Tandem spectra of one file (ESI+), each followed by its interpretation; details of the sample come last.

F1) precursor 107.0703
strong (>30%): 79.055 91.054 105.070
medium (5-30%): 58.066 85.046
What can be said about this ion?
The ion is C4H11O3+. This scan alone may not settle the call. Some main peaks are unassigned, so the spectrum may be mixed. Eluted at 8.7 min.

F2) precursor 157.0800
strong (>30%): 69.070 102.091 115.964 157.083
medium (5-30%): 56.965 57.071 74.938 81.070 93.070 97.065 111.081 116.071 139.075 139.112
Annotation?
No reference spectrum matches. No formula scored well. By mass alone: 93.070 C7H9+, 81.070 C6H9+, 69.070 C5H9+, 57.071 C4H9+. Eluted at 8.8 min.

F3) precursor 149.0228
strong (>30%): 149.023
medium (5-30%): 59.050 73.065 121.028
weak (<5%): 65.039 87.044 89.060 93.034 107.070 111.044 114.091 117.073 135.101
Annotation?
The ion is C8H5O3+. Eluted at 8.8 min.

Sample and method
The study covers: Bacteria, Fungi
Mass spectrometer: Q Exactive Plus
Preparation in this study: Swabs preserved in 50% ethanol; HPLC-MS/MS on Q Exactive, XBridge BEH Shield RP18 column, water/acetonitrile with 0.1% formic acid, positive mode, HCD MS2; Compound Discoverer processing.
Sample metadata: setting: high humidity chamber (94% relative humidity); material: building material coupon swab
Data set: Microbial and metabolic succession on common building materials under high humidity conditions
